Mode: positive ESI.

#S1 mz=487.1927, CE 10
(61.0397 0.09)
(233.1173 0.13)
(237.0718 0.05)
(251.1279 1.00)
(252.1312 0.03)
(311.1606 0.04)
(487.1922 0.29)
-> Ranked ion formulas (unconfirmed): C21H31N2O11+ (score 0.77, explains 90%). If C21H31N2O11+: fragments: 251.1279 C14H19O4+, 237.0718 C7H13N2O7+, 233.1173 C14H17O3+.

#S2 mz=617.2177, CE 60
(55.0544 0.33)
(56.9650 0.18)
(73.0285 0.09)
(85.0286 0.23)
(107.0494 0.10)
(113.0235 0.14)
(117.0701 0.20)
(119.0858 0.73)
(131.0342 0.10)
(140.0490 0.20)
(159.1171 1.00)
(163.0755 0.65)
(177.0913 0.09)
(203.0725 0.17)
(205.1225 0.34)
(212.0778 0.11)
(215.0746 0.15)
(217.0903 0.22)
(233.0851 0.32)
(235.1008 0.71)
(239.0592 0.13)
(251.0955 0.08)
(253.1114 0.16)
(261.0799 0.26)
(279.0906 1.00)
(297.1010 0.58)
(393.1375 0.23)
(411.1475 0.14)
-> Fragments with one fitting formula: 159.1171 C12H15+, 131.0342 C5H7O4+, 119.0858 C9H11+, 117.0701 C9H9+, 113.0235 C5H5O3+, 107.0494 C7H7O+, 85.0286 C4H5O2+, 73.0285 C3H5O2+, 55.0544 C4H7+.

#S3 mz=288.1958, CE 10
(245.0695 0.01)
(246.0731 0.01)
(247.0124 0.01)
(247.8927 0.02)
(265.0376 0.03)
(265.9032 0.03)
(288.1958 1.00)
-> Composition C18H26NO2+; not identified further. A better scan would help confirm this.

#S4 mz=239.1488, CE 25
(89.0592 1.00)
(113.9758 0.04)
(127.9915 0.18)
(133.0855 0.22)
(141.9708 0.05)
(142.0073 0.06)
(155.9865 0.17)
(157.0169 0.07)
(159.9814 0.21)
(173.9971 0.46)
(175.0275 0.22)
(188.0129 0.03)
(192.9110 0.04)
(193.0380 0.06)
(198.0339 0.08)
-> Ion formula probably C10H23O6+. Some main peaks are unassigned, so the spectrum may be mixed.

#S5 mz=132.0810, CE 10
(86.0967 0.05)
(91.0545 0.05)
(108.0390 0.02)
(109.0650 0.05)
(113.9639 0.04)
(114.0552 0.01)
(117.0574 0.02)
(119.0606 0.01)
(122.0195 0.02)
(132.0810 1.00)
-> Composition C9H10N+; not identified further.

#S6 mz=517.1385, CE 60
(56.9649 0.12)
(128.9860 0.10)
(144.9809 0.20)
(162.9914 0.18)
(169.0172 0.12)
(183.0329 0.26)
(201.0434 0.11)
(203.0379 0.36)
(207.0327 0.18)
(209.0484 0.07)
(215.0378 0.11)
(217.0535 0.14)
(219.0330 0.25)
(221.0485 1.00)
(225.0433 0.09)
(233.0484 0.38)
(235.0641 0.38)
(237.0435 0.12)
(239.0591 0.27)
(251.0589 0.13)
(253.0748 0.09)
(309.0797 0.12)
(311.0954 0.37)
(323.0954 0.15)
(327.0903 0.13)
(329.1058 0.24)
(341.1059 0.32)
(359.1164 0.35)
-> Reads as metal adduct ion. Confidence 0.60.

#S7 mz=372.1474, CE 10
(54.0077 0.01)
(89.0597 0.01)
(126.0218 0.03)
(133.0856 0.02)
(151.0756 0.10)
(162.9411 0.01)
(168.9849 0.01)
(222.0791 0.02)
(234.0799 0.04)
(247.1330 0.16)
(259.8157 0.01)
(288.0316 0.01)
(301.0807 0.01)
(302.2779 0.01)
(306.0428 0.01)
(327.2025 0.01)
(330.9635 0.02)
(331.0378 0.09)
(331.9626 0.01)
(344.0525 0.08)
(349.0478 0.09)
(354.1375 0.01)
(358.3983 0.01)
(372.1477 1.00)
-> Fragments with one fitting formula: 151.0756 C9H11O2+, 89.0597 C4H9O2+.

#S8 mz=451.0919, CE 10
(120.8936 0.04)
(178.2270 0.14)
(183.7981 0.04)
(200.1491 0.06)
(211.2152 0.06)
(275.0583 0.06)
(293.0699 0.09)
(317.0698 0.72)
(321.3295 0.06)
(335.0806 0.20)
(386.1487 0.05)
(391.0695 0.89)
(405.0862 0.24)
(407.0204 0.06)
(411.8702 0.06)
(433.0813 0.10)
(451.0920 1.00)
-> Precursor loses H2O to 433.0813, CH2O2 to 405.0862. Ranked ion formulas (unconfirmed): C17H23O12S+ (score 0.19, explains 62%).

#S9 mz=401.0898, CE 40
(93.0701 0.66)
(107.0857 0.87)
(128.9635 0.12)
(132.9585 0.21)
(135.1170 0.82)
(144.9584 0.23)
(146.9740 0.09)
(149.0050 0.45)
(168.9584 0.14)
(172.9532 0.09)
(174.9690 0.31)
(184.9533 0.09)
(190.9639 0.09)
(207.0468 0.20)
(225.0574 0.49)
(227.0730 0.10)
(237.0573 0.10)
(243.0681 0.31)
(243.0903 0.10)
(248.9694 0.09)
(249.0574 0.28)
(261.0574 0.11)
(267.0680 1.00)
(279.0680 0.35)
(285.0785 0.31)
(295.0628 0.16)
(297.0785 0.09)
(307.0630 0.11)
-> Likely iron adduct ion: FeC16H25O8+. Confidence 0.76.

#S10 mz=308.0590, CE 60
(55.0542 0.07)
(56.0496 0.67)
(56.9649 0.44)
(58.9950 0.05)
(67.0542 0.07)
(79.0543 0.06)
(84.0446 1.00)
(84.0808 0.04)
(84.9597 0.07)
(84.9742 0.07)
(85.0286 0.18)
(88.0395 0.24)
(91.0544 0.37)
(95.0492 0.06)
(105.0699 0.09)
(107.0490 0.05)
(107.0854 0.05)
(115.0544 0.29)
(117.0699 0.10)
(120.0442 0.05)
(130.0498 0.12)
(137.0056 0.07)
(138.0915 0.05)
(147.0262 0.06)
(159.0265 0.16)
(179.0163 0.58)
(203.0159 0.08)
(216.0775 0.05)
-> Tentatively 2-acetamido-3-(2-oxochromen-4-yl)sulfanylpropanoic acid, CC(=O)NC(CSc1cc(=O)oc2ccccc12)C(=O)O or a related isomer (C14H13NO5S, [M+H]+). Confidence 0.52.
Peak assignments: 55.0542 = C4H7+ | 56.0496 = C3H6N+ | 58.9950 = C2H3S+ | 67.0542 = C5H7+ | 79.0543 = C6H7+ | 84.0446 = C4H6NO+ | 84.9742 = C3HOS+ | 85.0286 = C4H5O2+ | 88.0395 = C3H6NO2+ | 91.0544 = C7H7+ | 95.0492 = C6H7O+ | 105.0699 = C8H9+ | 107.0490 = C7H7O+ | 107.0854 = C8H11+ | 115.0544 = C9H7+ | 117.0699 = C9H9+ | 120.0442 = C7H6NO+ | 130.0498 = C5H8NO3+ | 137.0056 = C7H5OS+ | 147.0262 = C9H7S+ | 159.0265 = C10H7S+ | 179.0163 = C9H7O2S+ | 203.0159 = C11H7O2S+
Candidates for C14H13NO5S [M+H]+, with the chance of each: 2-acetamido-3-(2-oxochromen-4-yl)sulfanylpropanoic acid, CC(=O)NC(CSc1cc(=O)oc2ccccc12)C(=O)O 37% | none of these 63%

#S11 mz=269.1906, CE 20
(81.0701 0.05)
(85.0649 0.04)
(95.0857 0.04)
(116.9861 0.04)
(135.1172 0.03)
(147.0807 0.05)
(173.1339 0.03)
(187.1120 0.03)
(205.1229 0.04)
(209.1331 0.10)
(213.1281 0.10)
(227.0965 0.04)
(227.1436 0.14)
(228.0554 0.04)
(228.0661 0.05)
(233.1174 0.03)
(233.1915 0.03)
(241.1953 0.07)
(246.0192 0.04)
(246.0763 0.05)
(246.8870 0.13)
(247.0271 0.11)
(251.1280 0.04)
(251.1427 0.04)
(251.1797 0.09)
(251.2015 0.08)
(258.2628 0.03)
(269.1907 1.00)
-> Ion formula probably C19H25O+.

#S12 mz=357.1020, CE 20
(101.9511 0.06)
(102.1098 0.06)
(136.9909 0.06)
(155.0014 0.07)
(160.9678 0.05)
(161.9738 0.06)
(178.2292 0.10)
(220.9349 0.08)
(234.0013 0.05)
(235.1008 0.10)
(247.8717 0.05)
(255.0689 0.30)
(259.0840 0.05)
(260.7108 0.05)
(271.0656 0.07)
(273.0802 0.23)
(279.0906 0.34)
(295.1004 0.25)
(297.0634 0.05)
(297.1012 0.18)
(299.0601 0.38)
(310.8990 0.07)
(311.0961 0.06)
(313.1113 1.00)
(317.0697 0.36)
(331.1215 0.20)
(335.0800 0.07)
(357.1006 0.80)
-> Likely calcium adduct ion: CaC18H21O5+. Confidence 0.74.

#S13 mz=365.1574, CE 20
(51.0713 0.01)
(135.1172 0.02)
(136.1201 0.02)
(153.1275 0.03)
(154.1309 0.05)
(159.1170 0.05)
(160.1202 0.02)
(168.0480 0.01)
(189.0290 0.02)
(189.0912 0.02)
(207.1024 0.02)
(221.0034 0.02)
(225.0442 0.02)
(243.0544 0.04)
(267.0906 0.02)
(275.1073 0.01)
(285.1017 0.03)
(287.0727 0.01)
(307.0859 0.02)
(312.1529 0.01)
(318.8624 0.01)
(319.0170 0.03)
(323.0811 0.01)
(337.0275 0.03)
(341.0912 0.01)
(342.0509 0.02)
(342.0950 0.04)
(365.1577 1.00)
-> Composition C14H30KO8+; not identified further. This ion alone may not settle the call.

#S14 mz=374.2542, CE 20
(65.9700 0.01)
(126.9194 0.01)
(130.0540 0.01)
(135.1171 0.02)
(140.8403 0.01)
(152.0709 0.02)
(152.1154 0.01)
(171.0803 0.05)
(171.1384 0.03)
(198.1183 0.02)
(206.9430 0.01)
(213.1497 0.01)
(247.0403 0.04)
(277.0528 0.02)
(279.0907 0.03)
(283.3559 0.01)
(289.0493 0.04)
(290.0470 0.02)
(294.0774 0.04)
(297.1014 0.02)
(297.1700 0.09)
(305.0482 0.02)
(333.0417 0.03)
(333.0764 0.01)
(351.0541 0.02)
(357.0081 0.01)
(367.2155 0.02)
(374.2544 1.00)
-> Fragments with one fitting formula: 171.1384 C10H19O2+, 171.0803 C12H11O+, 152.0709 C8H10NO2+, 135.1171 C10H15+.

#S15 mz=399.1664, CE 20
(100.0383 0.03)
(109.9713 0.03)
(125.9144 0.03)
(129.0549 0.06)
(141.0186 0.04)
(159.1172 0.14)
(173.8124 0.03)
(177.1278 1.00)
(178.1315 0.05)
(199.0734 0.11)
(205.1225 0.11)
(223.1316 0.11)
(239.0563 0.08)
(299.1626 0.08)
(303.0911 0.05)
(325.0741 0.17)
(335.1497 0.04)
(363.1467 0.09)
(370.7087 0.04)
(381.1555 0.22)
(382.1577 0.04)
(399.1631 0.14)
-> Ion formula probably C19H27O9+. This ion alone may not settle the call. Confidence 0.76.
Peak assignments: 129.0549 = C6H9O3+ | 159.1172 = C12H15+ | 177.1278 = C12H17O+ | 205.1225 = C13H17O2+ | 239.0563 = C11H11O6+ | 381.1555 = C19H25O8+ (loss of H2O) | 399.1631 = C19H27O9+ precursor

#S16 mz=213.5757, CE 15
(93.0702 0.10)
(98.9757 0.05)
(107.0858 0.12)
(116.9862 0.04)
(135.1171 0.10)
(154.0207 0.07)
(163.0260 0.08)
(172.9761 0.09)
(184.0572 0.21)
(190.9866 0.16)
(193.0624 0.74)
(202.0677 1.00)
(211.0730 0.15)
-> Unknown.

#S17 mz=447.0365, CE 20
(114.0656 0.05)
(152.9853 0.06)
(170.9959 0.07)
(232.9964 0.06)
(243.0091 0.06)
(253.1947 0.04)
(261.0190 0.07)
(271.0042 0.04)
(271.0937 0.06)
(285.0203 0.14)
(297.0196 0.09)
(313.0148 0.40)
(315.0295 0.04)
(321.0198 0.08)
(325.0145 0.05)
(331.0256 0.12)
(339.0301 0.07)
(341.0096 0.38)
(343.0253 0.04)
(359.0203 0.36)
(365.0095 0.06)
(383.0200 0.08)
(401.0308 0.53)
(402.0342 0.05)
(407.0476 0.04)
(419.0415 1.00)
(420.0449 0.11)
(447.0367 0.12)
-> Precursor loses CO to 419.0415, CH2O2 to 401.0308. Ranked ion formulas (unconfirmed): C17H17Cl2N2O8+ (score 0.41, explains 93%); C18H16NaO10S+ (score 0.10, explains 90%).

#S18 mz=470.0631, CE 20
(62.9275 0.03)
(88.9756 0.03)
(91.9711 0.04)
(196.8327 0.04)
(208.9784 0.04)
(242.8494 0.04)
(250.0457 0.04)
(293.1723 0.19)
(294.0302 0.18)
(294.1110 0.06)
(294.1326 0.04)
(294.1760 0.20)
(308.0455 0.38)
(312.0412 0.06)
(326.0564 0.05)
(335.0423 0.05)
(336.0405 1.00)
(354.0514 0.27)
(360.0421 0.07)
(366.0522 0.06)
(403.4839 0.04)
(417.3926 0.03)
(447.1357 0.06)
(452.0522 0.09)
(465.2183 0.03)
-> Precursor loses C6H8O6 to 294.0302.

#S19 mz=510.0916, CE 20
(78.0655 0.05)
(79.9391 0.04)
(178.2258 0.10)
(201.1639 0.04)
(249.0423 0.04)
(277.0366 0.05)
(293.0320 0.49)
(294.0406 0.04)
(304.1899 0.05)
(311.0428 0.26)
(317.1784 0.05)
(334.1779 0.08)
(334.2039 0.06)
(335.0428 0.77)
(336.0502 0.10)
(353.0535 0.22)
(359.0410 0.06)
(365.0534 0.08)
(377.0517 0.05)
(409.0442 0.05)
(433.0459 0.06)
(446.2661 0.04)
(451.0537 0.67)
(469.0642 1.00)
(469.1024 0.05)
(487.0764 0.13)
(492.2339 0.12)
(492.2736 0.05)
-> Ranked ion formulas (unconfirmed): C22H21KN3O9+ (score 0.14, explains 73%).

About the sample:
Source given for the study: Homo sapiens
Study: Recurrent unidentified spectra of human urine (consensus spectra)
